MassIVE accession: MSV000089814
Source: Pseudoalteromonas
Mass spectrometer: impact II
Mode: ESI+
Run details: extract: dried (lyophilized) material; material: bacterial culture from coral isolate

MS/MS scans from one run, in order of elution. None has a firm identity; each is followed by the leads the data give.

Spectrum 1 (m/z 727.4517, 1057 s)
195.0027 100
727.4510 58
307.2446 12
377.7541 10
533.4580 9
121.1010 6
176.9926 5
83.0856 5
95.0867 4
By mass alone: 121.1010 C9H13+, 83.0856 C6H11+.

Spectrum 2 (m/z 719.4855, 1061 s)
547.4712 100 C35H63O4+
548.4744 34
95.0855 22 C7H11+
121.1008 20 C9H13+
135.1164 16 C10H15+
311.2579 16 C19H35O3+
81.0699 15 C6H9+
237.2215 13 C16H29O+
83.0855 13 C6H11+
109.1008 11 C8H13+
Tentative composition C38H72O10P+.

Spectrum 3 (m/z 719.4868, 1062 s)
547.4715 100 C35H63O4+
548.4754 34
121.1009 20 C9H13+
95.0855 20 C7H11+
135.1166 17 C10H15+
81.0700 16 C6H9+
311.2575 16 C19H35O3+
83.0857 14 C6H11+
97.1012 14 C7H13+
237.2212 13 C16H29O+
Tentative composition C38H72O10P+.

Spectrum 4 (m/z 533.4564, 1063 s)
533.4556 100 precursor
81.0700 26 C6H9+
83.0857 25 C6H11+
95.0858 23 C7H11+
121.1011 20 C9H13+
93.0703 16 C7H9+
135.1167 14 C10H15+
109.1012 13 C8H13+
107.0855 12 C8H11+
79.0545 12 C6H7+
Tentative composition C34H61O4+.

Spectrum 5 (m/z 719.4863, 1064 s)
547.4714 100 C35H63O4+
548.4749 32
95.0857 17 C7H11+
121.1011 16 C9H13+
135.1167 14 C10H15+
311.2584 13 C19H35O3+
81.0701 13 C6H9+
237.2214 13 C16H29O+
83.0856 11 C6H11+
97.1013 11 C7H13+
Tentative composition C38H72O10P+.

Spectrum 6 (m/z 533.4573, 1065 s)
533.4558 100 precursor
81.0700 24 C6H9+
83.0855 23 C6H11+
121.1017 22 C9H13+
95.0853 20 C7H11+
93.0697 15 C7H9+
135.1165 12 C10H15+
107.0853 11 C8H11+
79.0539 11 C6H7+
109.1007 11 C8H13+
Tentative composition C34H61O4+.

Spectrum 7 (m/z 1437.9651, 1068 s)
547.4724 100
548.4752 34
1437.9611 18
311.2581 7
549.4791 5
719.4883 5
Tentative composition C76H143O20P2+. This ion alone may not settle the call. Much of the strong signal is not assigned to this ion.

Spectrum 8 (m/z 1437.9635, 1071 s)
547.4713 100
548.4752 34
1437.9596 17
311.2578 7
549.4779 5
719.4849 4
The ion is C76H143O20P2+. This ion alone may not settle the call. Much of the strong signal is not assigned to this ion.

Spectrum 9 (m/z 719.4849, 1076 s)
547.4719 100 C35H63O4+
548.4755 33
121.1011 14 C9H13+
95.0857 13 C7H11+
135.1169 13 C10H15+
311.2585 11 C19H35O3+
81.0700 11 C6H9+
237.2215 10 C16H29O+
83.0856 10 C6H11+
97.1012 9 C7H13+
Tentative composition C38H72O10P+.

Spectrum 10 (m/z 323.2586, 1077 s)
323.2580 100 precursor
252.1139 22
291.2325 14 C19H31O2+
93.0702 9 C7H9+
107.0851 8 C8H11+
95.0854 8 C7H11+
165.1268 7 C11H17O+
81.0706 6 C6H9+
109.0651 5 C7H9O+
97.0642 5 C6H9O+
Likely formula C20H34O3 ([M+H]+, ion C20H35O3+).

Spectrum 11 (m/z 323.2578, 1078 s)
323.2577 100 precursor
252.1127 17
291.2329 16
93.0698 14 C7H9+
95.0856 13 C7H11+
165.1279 11 C11H17O+
81.0698 9 C6H9+
109.0647 7 C7H9O+
107.0852 6 C8H11+
109.1003 5 C8H13+
Likely formula C20H34O3 ([M+H]+, ion C20H35O3+).

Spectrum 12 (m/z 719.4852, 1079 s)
547.4711 100 C35H63O4+
548.4741 34
95.0855 20 C7H11+
121.1010 19 C9H13+
135.1167 18 C10H15+
81.0699 16 C6H9+
311.2578 15 C19H35O3+
237.2212 14 C16H29O+
83.0855 14 C6H11+
97.1013 13 C7H13+
Tentative composition C38H72O10P+.

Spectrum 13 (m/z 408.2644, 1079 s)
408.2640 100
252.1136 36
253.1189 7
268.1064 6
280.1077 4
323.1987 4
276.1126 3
Ranked ion formulas (unconfirmed): C25H34N3O2+ (59% of fragment height).

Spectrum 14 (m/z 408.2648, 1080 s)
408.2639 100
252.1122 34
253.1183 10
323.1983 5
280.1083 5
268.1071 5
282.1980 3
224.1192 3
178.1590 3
Ranked ion formulas (unconfirmed): C25H34N3O2+ (85% of fragment height).

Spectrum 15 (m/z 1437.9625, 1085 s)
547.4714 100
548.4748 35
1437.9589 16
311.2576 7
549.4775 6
Tentative composition C76H143O20P2+. This ion alone may not settle the call. Much of the strong signal is not assigned to this ion.

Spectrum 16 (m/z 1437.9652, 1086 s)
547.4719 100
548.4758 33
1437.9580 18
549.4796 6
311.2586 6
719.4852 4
Tentative composition C76H143O20P2+. This ion alone may not settle the call. Much of the strong signal is not assigned to this ion.

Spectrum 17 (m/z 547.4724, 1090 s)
547.4713 100 precursor
95.0856 19 C7H11+
81.0702 15 C6H9+
121.1010 15 C9H13+
83.0857 14 C6H11+
135.1169 10 C10H15+
93.0701 10 C7H9+
97.1012 9 C7H13+
109.1011 8 C8H13+
107.0855 7 C8H11+
Tentative composition C35H63O4+.

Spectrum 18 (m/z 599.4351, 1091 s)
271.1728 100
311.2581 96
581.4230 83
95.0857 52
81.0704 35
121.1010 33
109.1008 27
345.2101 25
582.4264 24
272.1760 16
By mass alone: 121.1010 C9H13+, 109.1008 C8H13+, 95.0857 C7H11+, 81.0704 C6H9+.

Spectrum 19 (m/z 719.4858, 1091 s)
547.4715 100 C35H63O4+
548.4749 36
121.1011 15 C9H13+
95.0857 14 C7H11+
135.1167 14 C10H15+
311.2582 12 C19H35O3+
81.0701 11 C6H9+
83.0857 10 C6H11+
97.1011 10 C7H13+
237.2216 9 C16H29O+
Tentative composition C38H72O10P+.

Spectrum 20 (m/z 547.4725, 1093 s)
547.4711 100 precursor
95.0853 27 C7H11+
81.0699 25 C6H9+
121.1010 21 C9H13+
83.0854 20 C6H11+
93.0698 15 C7H9+
135.1165 13 C10H15+
109.1009 13 C8H13+
97.1014 12 C7H13+
107.0853 10 C8H11+
Tentative composition C35H63O4+.

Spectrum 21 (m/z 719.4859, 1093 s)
547.4711 100 C35H63O4+
548.4749 34
95.0855 16 C7H11+
121.1009 14 C9H13+
135.1167 14 C10H15+
81.0698 12 C6H9+
311.2573 11 C19H35O3+
83.0856 11 C6H11+
97.1012 10 C7H13+
237.2210 9 C16H29O+
Tentative composition C38H72O10P+.

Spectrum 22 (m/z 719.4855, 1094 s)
547.4713 100 C35H63O4+
548.4749 35
135.1167 21 C10H15+
121.1011 20 C9H13+
95.0853 20 C7H11+
81.0699 18 C6H9+
83.0854 17 C6H11+
97.1011 14 C7H13+
109.1012 13 C8H13+
311.2580 13 C19H35O3+
Tentative composition C38H72O10P+.

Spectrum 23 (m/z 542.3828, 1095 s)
197.0812 100 C10H13O4+
95.0856 13 C7H11+
121.1010 11 C9H13+
198.0846 10
93.0698 9 C7H9+
525.3565 8 C33H49O5+
109.1011 7 C8H13+
237.1118 7 C13H17O4+
133.1006 6 C10H13+
149.1331 6 C11H17+
Likely formula C33H48O5 ([M+NH4]+, ion C33H52NO5+).

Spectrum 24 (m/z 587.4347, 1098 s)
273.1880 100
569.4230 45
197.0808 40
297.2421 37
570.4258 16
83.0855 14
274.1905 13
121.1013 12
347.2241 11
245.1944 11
Mass differences fit H2O to 569.4230. By mass alone: 121.1013 C9H13+, 83.0855 C6H11+.

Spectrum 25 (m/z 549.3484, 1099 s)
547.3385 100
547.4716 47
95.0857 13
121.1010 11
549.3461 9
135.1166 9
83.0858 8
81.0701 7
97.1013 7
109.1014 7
By mass alone: 135.1166 C10H15+, 121.1010 C9H13+, 109.1014 C8H13+, 97.1013 C7H13+, 95.0857 C7H11+, 83.0858 C6H11+, 81.0701 C6H9+.

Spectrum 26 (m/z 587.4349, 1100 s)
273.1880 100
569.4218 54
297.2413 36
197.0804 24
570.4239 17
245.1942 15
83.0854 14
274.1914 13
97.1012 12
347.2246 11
By mass alone: 97.1012 C7H13+, 83.0854 C6H11+.

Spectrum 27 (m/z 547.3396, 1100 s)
547.3384 100 precursor
95.0857 13 C7H11+
121.1010 11 C9H13+
135.1163 9 C10H15+
83.0855 9 C6H11+
81.0699 8 C6H9+
109.1012 7 C8H13+
97.1017 6 C7H13+
107.0855 5 C8H11+
93.0696 4 C7H9+
Tentative composition C33H48NaO5+. This ion alone may not settle the call.

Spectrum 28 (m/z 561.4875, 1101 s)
561.4861 100 precursor
95.0852 16 C7H11+
121.1017 12 C9H13+
81.0695 11 C6H9+
83.0857 11 C6H11+
135.1173 9 C10H15+
97.1010 9 C7H13+
93.0697 6 C7H9+
109.1009 5 C8H13+
Tentative composition C36H65O4+.

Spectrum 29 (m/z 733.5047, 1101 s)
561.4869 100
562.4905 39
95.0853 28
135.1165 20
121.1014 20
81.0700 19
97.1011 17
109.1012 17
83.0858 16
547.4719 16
By mass alone: 135.1165 C10H15+, 121.1014 C9H13+, 109.1012 C8H13+, 97.1011 C7H13+, 95.0853 C7H11+, 83.0858 C6H11+, 81.0700 C6H9+.

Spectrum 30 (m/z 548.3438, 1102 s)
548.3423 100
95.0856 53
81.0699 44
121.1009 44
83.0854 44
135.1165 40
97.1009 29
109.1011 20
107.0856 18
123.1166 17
Ranked ion formulas (unconfirmed): C27H50NO10+ (92% of fragment height). By mass alone: 135.1165 C10H15+, 123.1166 C9H15+, 121.1009 C9H13+, 109.1011 C8H13+, 107.0856 C8H11+, 97.1009 C7H13+, 95.0856 C7H11+, 83.0854 C6H11+, 81.0699 C6H9+.
